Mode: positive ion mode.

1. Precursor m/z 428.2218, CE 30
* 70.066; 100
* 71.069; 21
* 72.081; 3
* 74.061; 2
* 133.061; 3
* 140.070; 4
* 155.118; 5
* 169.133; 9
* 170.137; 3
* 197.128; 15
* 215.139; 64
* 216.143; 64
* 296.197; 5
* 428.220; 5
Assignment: C19H31N4O7+; most likely C19H30N4O7 as [M+H]+. No structure assigned. The selected precursor is its M+1 isotope peak. Estimated probability 0.90.

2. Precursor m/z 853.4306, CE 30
* 70.066; 61 <C4H8N+>
* 140.071; 3
* 169.133; 6 <C9H17N2O+>
* 215.139; 100 <C10H19N2O3+>
* 292.128; 2
* 310.139; 2
* 409.208; 2
* 427.218; 53
Assignment: C38H61N8O14+; most likely C19H30N4O7 as [2M+H]+. No structure assigned. This ion alone may not settle the call. Estimated probability 0.86.

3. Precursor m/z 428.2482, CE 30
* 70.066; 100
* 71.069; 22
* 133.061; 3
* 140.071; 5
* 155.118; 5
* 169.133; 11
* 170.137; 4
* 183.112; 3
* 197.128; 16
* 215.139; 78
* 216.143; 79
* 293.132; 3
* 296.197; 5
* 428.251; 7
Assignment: Fragments with one fitting formula: 169.133 C9H17N2O+, 155.118 C8H15N2O+.

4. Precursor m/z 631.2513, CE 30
* 70.066; 3
* 84.045; 6 <C4H6NO+>
* 130.065; 28 <C9H8N+>
* 132.081; 11 <C9H10N+>
* 146.060; 4 <C9H8NO+>
* 159.092; 4 <C10H11N2+>
* 187.086; 4 <C11H11N2O+>
* 188.070; 37 <C11H10NO2+>
* 205.097; 16 <C11H13N2O2+>
* 225.102; 4 <C14H13N2O+>
* 270.123; 25 <C15H16N3O2+>
* 280.108; 4
* 298.118; 5 <C16H16N3O3+>
* 316.129; 100 <C16H18N3O4+>
Assignment: Best ion formula, uncertain: C32H35N6O8+. Estimated probability 0.83.

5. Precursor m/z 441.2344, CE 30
* 70.066; 100 <C4H8N+>
* 72.081; 3
* 84.045; 3
* 86.097; 12 <C5H12N+>
* 129.066; 2
* 183.149; 6 <C10H19N2O+>
* 197.128; 7 <C10H17N2O2+>
* 199.108; 5 <C9H15N2O3+>
* 211.144; 4 <C11H19N2O2+>
* 217.118; 84 <C9H17N2O4+>
* 229.154; 25 <C11H21N2O3+>
* 423.223; 4 <C20H31N4O6+ loss of H2O>
* 441.234; 5 <C20H33N4O7+ precursor>
Assignment: C20H33N4O7+; most likely C20H32N4O7 as [M+H]+. No structure assigned. Estimated probability 0.73.

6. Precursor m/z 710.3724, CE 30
* 70.066; 62 <C4H8N+>
* 72.081; 4
* 86.097; 16 <C5H12N+>
* 102.055; 5 <C4H8NO2+>
* 127.087; 10 <C6H11N2O+>
* 155.081; 50 <C7H11N2O2+>
* 187.071; 4
* 197.129; 4 <C10H17N2O2+>
* 215.139; 4 <C10H19N2O3+>
* 256.129; 10 <C11H18N3O4+>
* 284.124; 61 <C12H18N3O5+>
* 369.213; 13
* 397.208; 22
* 514.287; 100 <C23H40N5O8+ loss of C9H12N2O3>
Assignment: C32H52N7O11+; most likely C32H51N7O11 as [M+H]+. No structure assigned. Estimated probability 0.79.

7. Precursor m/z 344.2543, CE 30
* 56.050; 3
* 69.070; 3
* 72.081; 2
* 74.061; 9 <C3H8NO+>
* 84.045; 5 <C4H6NO+>
* 86.097; 100 <C5H12N+>
* 102.055; 6 <C4H8NO2+>
* 120.066; 25 <C4H10NO3+>
* 197.128; 9 <C10H17N2O2+ loss of C7H17NO2>
* 199.180; 37 <C11H23N2O+ loss of C6H11NO3>
* 227.175; 27 <C12H23N2O2+ loss of C5H11NO2>
* 231.170; 4 <C11H23N2O3+ loss of C6H11NO>
* 326.170; 8
* 344.254; 2 <C17H34N3O4+ precursor>
Assignment: [M+H]+ of C17H33N3O4; a weak lead is Leu-Ile-Val, CCC(C)C(NC(=O)C(N)CC(C)C)C(=O)NC(C(=O)O)C(C)C or something close to it. Estimated probability 0.52.
Ranked candidates for C17H33N3O4 [M+H]+: Ile-Ile-Val, CCC(C)C(N)C(=O)NC(C(=O)NC(C(=O)O)C(C)C)C(C)CC (18%); Leu-Ile-Val, CCC(C)C(NC(=O)C(N)CC(C)C)C(=O)NC(C(=O)O)C(C)C (7%); Ile-Leu-Val, CCC(C)C(N)C(=O)NC(CC(C)C)C(=O)NC(C(=O)O)C(C)C (7%); Leu-Leu-Val, CC(C)CC(N)C(=O)NC(CC(C)C)C(=O)NC(C(=O)O)C(C)C (5%); other (63%)

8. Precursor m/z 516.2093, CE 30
* 70.066; 6 <C4H8N+>
* 84.045; 9 <C4H6NO+>
* 130.065; 25 <C9H8N+>
* 132.081; 10 <C9H10N+>
* 146.060; 6 <C9H8NO+>
* 159.092; 6 <C10H11N2+>
* 187.087; 4 <C11H11N2O+>
* 188.071; 36 <C11H10NO2+>
* 205.097; 15 <C11H13N2O2+>
* 225.102; 5 <C14H13N2O+>
* 270.123; 26 <C15H16N3O2+>
* 280.108; 4 <C16H14N3O2+>
* 298.118; 6 <C16H16N3O3+>
* 316.129; 100 <C16H18N3O4+>
Assignment: Best ion formula, uncertain: C24H30N5O8+. Estimated probability 0.60.

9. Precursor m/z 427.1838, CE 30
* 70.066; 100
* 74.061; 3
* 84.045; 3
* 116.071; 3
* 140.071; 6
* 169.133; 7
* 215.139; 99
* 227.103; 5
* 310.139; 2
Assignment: Fragments with one fitting formula: 169.133 C9H17N2O+, 140.071 C7H10NO2+.

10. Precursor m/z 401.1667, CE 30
* 84.045; 31 <C4H6NO+>
* 90.055; 50 <C3H8NO2+>
* 155.081; 15 <C7H11N2O2+>
* 183.076; 4
* 201.087; 100 <C8H13N2O4+>
Assignment: Best ion formula, uncertain: C16H25N4O8+. Estimated probability 0.76.

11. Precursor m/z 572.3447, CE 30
* 70.066; 100 <C4H8N+>
* 72.081; 13 <C4H10N+>
* 98.060; 9 <C5H8NO+>
* 120.081; 17 <C8H10N+>
* 126.055; 10 <C6H8NO2+>
* 169.133; 27 <C9H17N2O+>
* 197.128; 25 <C10H17N2O2+>
* 217.133; 18 <C13H17N2O+>
* 245.128; 14 <C14H17N2O2+>
* 279.170; 10 <C15H23N2O3+>
* 360.191; 5 <C19H26N3O4+>
* 376.223; 22 <C20H30N3O4+ loss of C10H16N2O2>
* 473.275; 45 <C25H37N4O5+ loss of C5H9NO>
* 572.344; 52 <C30H46N5O6+ precursor>
Assignment: [M+H]+ of C30H45N5O6; a weak lead is CC(C)CC(NC(=O)C(Cc1ccccc1)NC(=O)C1CCCN1C(=O)C1CCCN1C(=O)C(N)C(C)C)C(=O)O or something close to it. Estimated probability 0.61.
Ranked candidates for C30H45N5O6 [M+H]+: CC(C)CC(NC(=O)C(Cc1ccccc1)NC(=O)C1CCCN1C(=O)C1CCCN1C(=O)C(N)C(C)C)C(=O)O (61%); other (39%)

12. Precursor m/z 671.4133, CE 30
* 70.066; 66 <C4H8N+>
* 72.081; 7 <C4H10N+>
* 98.061; 8 <C5H8NO+>
* 120.081; 27 <C8H10N+>
* 126.055; 10 <C6H8NO2+>
* 171.149; 5 <C9H19N2O+>
* 195.113; 7 <C10H15N2O2+>
* 217.133; 26 <C13H17N2O+>
* 245.128; 17 <C14H17N2O2+>
* 279.170; 13 <C15H23N2O3+>
* 360.192; 8 <C19H26N3O4+>
* 376.223; 21 <C20H30N3O4+>
* 473.276; 100 <C25H37N4O5+ loss of C10H18N2O2>
* 671.413; 6 <C35H55N6O7+ precursor>
Assignment: [M+H]+ of C35H54N6O7; a weak lead is CC(C)CC(NC(=O)C(Cc1ccccc1)NC(=O)C1CCCN1C(=O)C1CCCN1C(=O)C(NC(=O)C(N)C(C)C)C(C)C)C(=O)O or something close to it. Estimated probability 0.61.
Ranked candidates for C35H54N6O7 [M+H]+: CC(C)CC(NC(=O)C(Cc1ccccc1)NC(=O)C1CCCN1C(=O)C1CCCN1C(=O)C(NC(=O)C(N)C(C)C)C(C)C)C(=O)O (61%); CCC(C)C(NC(=O)C(Cc1ccccc1)NC(=O)C1CCCN1C(=O)C1CCCN1C(=O)C(NC(=O)C(N)C(C)C)C(C)C)C(=O)O (in silico) (4%); other (35%)

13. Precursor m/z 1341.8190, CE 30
* 98.061; 3
* 120.081; 12 <C8H10N+>
* 126.055; 4 <C6H8NO2+>
* 195.113; 3
* 217.134; 13 <C13H17N2O+>
* 245.128; 9 <C14H17N2O2+>
* 263.139; 3
* 279.170; 8 <C15H23N2O3+>
* 342.181; 3
* 360.192; 6 <C19H26N3O4+>
* 376.223; 12 <C20H30N3O4+>
* 473.276; 100
* 671.413; 61
Assignment: Best ion formula, uncertain: C70H109N12O14+. Estimated probability 0.85.

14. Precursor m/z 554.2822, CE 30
* 70.066; 100 <C4H8N+>
* 72.081; 5 <C4H10N+>
* 84.045; 5 <C4H6NO+>
* 86.097; 8 <C5H12N+>
* 169.133; 50 <C9H17N2O+>
* 183.149; 5 <C10H19N2O+>
* 197.128; 15 <C10H17N2O2+>
* 211.144; 5 <C11H19N2O2+>
* 229.154; 10 <C11H21N2O3+>
* 230.158; 6
* 314.207; 30 <C15H28N3O4+>
* 338.134; 10 <C15H20N3O6+>
* 409.208; 13 <C19H29N4O6+ loss of C6H11NO3>
* 437.203; 16 <C20H29N4O7+ loss of C5H11NO2>
Assignment: Best ion formula, uncertain: C25H40N5O9+. Estimated probability 0.87.

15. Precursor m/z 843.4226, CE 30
* 70.066; 3 <C4H8N+>
* 211.106; 2
* 304.199; 7 <C12H26N5O4+>
* 308.157; 6
* 341.184; 2
* 361.221; 5
* 407.226; 23
* 431.191; 3
* 504.279; 33
* 544.274; 3
* 603.348; 19
* 647.301; 4
* 744.354; 19 <C33H51N7NaO11+ loss of C5H9NO>
* 843.422; 100 <C38H60N8NaO12+ precursor>
Assignment: Best ion formula, uncertain: C38H60N8NaO12+. Estimated probability 0.58.
Ranked candidates for C38H60N8O12 [M+Na]+: CC(C)CC(NC(=O)C(NC(=O)C1CCCN1C(=O)C(CCC(=O)O)NC(=O)C1CCC(=O)N1)C(C)C)C(=O)NCC(=O)N1CCCC1C(=O)NC(C(=O)O)C(C)C (in silico) (10%); other (90%)

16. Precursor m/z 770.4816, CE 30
* 70.066; 43 <C4H8N+>
* 72.081; 12 <C4H10N+>
* 98.060; 5 <C5H8NO+>
* 120.081; 17 <C8H10N+>
* 126.055; 6 <C6H8NO2+>
* 171.149; 7 <C9H19N2O+>
* 199.144; 6 <C10H19N2O2+>
* 217.134; 19 <C13H17N2O+>
* 245.128; 9 <C14H17N2O2+>
* 279.170; 8 <C15H23N2O3+>
* 376.223; 10 <C20H30N3O4+>
* 473.276; 100 <C25H37N4O5+>
* 572.344; 10 <C30H46N5O6+ loss of C10H18N2O2>
* 770.481; 29 <C40H64N7O8+ precursor>
Assignment: C40H64N7O8+; most likely C40H63N7O8 as [M+H]+. No structure assigned. Estimated probability 0.74.
Ranked candidates for C40H63N7O8 [M+H]+: CC(C)CC(NC(=O)C(Cc1ccccc1)NC(=O)C1CCCN1C(=O)C1CCCN1C(=O)C(NC(=O)C(NC(=O)C(N)C(C)C)C(C)C)C(C)C)C(=O)O (in silico) (14%); other (86%)

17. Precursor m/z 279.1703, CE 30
* 86.097; 5 <C5H12N+ loss of C10H11NO3>
* 120.081; 100 <C8H10N+ loss of C7H13NO3>
* 132.102; 3
* 279.170; 5 <C15H23N2O3+ precursor>
Assignment: [M+H]+ of C15H22N2O3; a weak lead is H-Phe-Leu-OH, CC(C)CC(NC(=O)C(N)Cc1ccccc1)C(=O)O or something close to it. Estimated probability 0.55.

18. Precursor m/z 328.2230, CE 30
* 70.066; 100 <C4H8N+>
* 72.081; 6 <C4H10N+>
* 86.097; 12 <C5H12N+>
* 169.133; 23 <C9H17N2O+ loss of C7H13NO3>
* 183.149; 37 <C10H19N2O+ loss of C6H11NO3>
* 197.128; 20 <C10H17N2O2+ loss of C6H13NO2>
* 211.144; 27 <C11H19N2O2+ loss of C5H11NO2>
* 231.170; 7 <C11H23N2O3+ loss of C5H7NO>
* 328.223; 35 <C16H30N3O4+ precursor>
Assignment: [M+H]+ of C16H29N3O4; a weak lead is CCC(C)C(NC(=O)C1CCCN1C(=O)C(N)C(C)C)C(=O)O or something close to it. Estimated probability 0.52.
Ranked candidates for C16H29N3O4 [M+H]+: Ile-Pro-Val, CCC(C)C(N)C(=O)N1CCCC1C(=O)NC(C(=O)O)C(C)C (28%); Leu-Pro-Val, CC(C)CC(N)C(=O)N1CCCC1C(=O)NC(C(=O)O)C(C)C (10%); CCC(C)C(NC(=O)C1CCCN1C(=O)C(N)C(C)C)C(=O)O (3%); other (59%)

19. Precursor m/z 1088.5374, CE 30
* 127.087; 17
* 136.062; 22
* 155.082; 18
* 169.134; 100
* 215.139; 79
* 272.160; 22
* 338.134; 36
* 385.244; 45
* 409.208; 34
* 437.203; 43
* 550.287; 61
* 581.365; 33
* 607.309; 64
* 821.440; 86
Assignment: Fragments with one fitting formula: 169.134 C9H17N2O+, 155.082 C7H11N2O2+, 136.062 C5H6N5+, 127.087 C6H11N2O+.

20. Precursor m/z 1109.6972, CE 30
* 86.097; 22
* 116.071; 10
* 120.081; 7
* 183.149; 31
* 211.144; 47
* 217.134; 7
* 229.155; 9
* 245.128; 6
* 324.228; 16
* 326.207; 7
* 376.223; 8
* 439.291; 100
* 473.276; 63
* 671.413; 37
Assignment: Fragments with one fitting formula: 120.081 C8H10N+, 116.071 C5H10NO2+, 86.097 C5H12N+.

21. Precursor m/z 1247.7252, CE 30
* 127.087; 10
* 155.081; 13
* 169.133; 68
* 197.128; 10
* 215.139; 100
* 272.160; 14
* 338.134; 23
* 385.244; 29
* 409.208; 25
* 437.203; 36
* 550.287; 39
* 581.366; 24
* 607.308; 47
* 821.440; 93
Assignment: Fragments with one fitting formula: 169.133 C9H17N2O+, 155.081 C7H11N2O2+, 127.087 C6H11N2O+.

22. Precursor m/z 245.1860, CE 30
* 69.071; 4
* 86.097; 100 <C5H12N+ loss of C7H13NO3>
* 132.102; 3
* 245.186; 5 <C12H25N2O3+ precursor>
Assignment: [M+H]+ of C12H24N2O3; a weak lead is H-Leu-Ile-OH, CCC(C)C(NC(=O)C(N)CC(C)C)C(=O)O or something close to it. Estimated probability 0.52.
Ranked candidates for C12H24N2O3 [M+H]+: Isoleucylisoleucine, CCC(C)C(N)C(=O)NC(C(=O)O)C(C)CC (6%); Leucylleucine, CC(C)CC(N)C(=O)NC(CC(C)C)C(=O)O (5%); H-Leu-Ile-OH, CCC(C)C(NC(=O)C(N)CC(C)C)C(=O)O (5%); H-Ile-Leu-OH, CCC(C)C(N)C(=O)NC(CC(C)C)C(=O)O (4%); other (80%)

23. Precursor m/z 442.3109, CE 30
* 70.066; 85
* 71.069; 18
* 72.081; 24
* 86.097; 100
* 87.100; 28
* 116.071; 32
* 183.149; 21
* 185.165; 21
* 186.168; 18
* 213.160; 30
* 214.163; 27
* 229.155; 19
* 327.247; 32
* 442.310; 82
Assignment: C22H41N4O5+; most likely C22H40N4O5 as [M+H]+. No structure assigned. The selected precursor is its M+1 isotope peak. Estimated probability 0.93.

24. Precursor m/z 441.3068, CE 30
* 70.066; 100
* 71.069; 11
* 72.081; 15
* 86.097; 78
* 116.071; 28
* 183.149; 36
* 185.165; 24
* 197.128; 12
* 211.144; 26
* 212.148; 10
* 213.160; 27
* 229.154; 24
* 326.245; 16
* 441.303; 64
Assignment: Fragments with one fitting formula: 116.071 C5H10NO2+, 86.097 C5H12N+.

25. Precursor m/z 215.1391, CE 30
* 70.066; 100 <C4H8N+ loss of C6H11NO3>
* 169.134; 2
* 215.139; 22 <C10H19N2O3+ precursor>
Assignment: [M+H]+ of C10H18N2O3; a weak lead is H-Pro-Val-OH, CC(C)C(NC(=O)C1CCCN1)C(=O)O or something close to it. Likely class: Carboxylic acids and derivatives. Estimated probability 0.64.
Ranked candidates for C10H18N2O3 [M+H]+: H-Pro-Val-OH, CC(C)C(NC(=O)C1CCCN1)C(=O)O (64%); other (36%)

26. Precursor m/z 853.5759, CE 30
* 70.066; 35 <C4H8N+>
* 72.081; 5 <C4H10N+>
* 86.097; 4 <C5H12N+>
* 185.165; 4
* 215.139; 100 <C10H19N2O3+>
* 427.291; 36
Assignment: C42H77N8O10+; most likely C21H38N4O5 as [2M+H]+. No structure assigned. This ion alone may not settle the call. Estimated probability 0.78.

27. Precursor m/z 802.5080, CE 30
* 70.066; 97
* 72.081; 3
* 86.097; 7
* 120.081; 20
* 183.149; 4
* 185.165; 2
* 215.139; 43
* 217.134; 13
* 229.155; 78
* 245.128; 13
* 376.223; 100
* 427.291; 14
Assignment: Fragments with one fitting formula: 120.081 C8H10N+, 86.097 C5H12N+.

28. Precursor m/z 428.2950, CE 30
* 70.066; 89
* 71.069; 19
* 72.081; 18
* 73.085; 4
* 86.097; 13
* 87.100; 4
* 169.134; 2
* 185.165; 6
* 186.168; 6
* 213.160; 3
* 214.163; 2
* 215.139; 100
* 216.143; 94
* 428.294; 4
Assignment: C21H39N4O5+; most likely C21H38N4O5 as [M+H]+. No structure assigned. The selected precursor is its M+1 isotope peak. Estimated probability 0.93.

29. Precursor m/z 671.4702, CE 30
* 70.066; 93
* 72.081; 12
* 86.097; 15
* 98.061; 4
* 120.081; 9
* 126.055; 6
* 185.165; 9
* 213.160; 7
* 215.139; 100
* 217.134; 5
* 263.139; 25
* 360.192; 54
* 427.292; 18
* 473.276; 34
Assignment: Fragments with one fitting formula: 126.055 C6H8NO2+, 120.081 C8H10N+.
